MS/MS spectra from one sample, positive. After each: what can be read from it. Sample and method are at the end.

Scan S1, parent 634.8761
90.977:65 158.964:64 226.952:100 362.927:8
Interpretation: Likely inorganic or metal-containing ion. RT = 14 s

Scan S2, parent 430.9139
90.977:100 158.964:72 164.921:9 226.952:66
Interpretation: Reads as salt cluster ion (C6H6O12Na7+). RT = 15 s

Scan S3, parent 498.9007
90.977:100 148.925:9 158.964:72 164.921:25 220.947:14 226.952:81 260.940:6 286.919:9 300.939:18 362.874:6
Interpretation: Likely inorganic or metal-containing ion. RT = 15 s

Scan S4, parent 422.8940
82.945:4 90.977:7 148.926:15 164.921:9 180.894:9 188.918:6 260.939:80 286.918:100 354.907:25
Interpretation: Likely inorganic or metal-containing ion. RT = 15 s

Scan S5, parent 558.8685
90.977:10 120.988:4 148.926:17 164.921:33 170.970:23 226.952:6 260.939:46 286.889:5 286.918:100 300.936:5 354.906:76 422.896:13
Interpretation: Likely inorganic or metal-containing ion. RT = 15 s

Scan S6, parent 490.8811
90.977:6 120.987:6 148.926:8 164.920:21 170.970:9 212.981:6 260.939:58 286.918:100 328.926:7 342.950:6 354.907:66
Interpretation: Likely inorganic or metal-containing ion. RT = 15 s

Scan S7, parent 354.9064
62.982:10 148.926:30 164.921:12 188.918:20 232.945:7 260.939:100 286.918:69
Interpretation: Likely inorganic or metal-containing ion. RT = 16 s

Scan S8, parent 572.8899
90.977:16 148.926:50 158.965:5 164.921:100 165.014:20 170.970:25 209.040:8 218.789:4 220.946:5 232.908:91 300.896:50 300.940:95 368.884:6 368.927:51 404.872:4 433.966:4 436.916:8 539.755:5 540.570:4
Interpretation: Likely inorganic or metal-containing ion. RT = 16 s

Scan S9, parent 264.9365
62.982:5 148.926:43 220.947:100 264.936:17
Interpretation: Likely inorganic or metal-containing ion. RT = 17 s

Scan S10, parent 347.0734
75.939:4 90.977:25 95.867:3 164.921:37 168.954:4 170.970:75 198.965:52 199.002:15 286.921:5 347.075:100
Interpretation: Likely inorganic or metal-containing ion. RT = 17 s

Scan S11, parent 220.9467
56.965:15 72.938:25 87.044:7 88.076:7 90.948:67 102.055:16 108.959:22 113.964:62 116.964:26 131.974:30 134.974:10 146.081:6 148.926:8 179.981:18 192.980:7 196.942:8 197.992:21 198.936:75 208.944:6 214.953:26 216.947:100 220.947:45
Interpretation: Likely inorganic or metal-containing ion. RT = 18 s

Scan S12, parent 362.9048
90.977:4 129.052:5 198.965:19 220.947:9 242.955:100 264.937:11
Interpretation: Likely inorganic or metal-containing ion. RT = 18 s

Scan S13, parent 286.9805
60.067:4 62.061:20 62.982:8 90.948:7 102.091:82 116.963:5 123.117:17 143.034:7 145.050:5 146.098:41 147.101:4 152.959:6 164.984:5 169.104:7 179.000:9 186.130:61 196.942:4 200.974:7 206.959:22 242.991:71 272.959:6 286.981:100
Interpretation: Mass differences fit CO2 to 242.991. Low-mass fragments fit 62.061 C2H8NO+. No confident formula. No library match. RT = 19 s

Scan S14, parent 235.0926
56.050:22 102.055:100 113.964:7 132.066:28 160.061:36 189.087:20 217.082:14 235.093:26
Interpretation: [M+H]+ of C8H14N2O6, probably Ethylenediaminetriacetic acid, O=C(O)CNCCN(CC(=O)O)CC(=O)O. Likely class: Carboxylic acids and derivatives. RT = 19 s.
Assigned peaks: 56.050 C3H6N+ loss of C5H9NO6; 102.055 C4H8NO2+ from *CCNCC(=O)O; 132.066 C5H10NO3+ loss of C3H5NO3; 160.061 C6H10NO4+ from *CCN(CC(=O)O)CC(=O)O; 189.087 C7H13N2O4+ loss of CH2O2; 217.082 C8H13N2O5+ loss of H2O; 235.093 C8H15N2O6+ precursor
Structure candidates for C8H14N2O6 [M+H]+, most likely first: Ethylenediaminetriacetic acid, O=C(O)CNCCN(CC(=O)O)CC(=O)O, p=0.71; other, p=0.29

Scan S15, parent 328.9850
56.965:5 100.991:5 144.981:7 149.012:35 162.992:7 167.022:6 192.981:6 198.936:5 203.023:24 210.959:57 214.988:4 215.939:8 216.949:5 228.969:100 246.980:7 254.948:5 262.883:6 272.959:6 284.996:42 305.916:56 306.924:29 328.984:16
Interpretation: Likely metal adduct ion. RT = 19 s

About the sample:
Instrument: Q Exactive
Method: C18 RP-UHPLC Q Exactive positive
Run type: blank
Project: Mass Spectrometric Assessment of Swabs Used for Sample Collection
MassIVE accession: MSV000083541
